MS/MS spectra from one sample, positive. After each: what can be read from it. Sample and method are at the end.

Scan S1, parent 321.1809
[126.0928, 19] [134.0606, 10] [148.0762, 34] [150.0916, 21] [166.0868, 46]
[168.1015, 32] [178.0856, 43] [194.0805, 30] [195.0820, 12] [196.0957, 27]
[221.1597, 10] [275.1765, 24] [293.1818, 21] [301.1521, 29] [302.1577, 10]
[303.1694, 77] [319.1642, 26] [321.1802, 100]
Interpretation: Neutral losses: H2O to 303.1694, CH2O2 to 275.1765. Fragments: 303.1694 C17H23N2O3+, 166.0868 C9H12NO2+. Best ion formula, uncertain: C17H25N2O4+. (p = 0.58). Retention time: 3.7 min.

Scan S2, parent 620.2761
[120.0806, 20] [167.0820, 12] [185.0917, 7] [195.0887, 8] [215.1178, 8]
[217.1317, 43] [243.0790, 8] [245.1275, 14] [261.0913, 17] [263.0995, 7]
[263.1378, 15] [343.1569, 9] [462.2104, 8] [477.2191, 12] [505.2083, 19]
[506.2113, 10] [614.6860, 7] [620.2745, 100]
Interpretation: C29H42N5O8S+; most likely C29H41N5O8S as [M+H]+. No structure assigned. Class: Polypeptides. This scan alone may not settle the call. (p = 0.88). Retention time: 3.7 min.
Ranked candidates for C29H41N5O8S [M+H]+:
  CSCCC(NC(=O)C(N)CCC(=O)O)C(=O)N1CCCC1C(=O)NC(Cc1ccccc1)C(=O)N1CCCC1C(=O)O (in silico) 19%
  none of these 81%

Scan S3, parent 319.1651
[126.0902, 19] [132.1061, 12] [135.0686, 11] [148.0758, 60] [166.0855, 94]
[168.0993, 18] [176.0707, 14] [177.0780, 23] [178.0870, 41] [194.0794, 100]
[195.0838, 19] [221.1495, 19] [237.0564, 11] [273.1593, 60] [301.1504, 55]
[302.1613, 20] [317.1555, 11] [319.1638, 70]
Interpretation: Neutral losses: CH2O2 to 273.1593. C17H23N2O4+; most likely C17H22N2O4 as [M+H]+. No structure assigned. This scan alone may not settle the call. (p = 0.78). Retention time: 3.7 min.
Ranked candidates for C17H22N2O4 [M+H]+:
  CCc1c(Cc2[nH]c(C(=O)O)c(C)c2CC)[nH]c(C(=O)O)c1C 13%
  none of these 87%

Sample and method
Organism: Mus musculus
Mass spectrometer: maXis
Preparation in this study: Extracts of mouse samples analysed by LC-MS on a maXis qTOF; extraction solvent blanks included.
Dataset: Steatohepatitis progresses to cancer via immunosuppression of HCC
Keywords: HCC, NAFLD, NASH
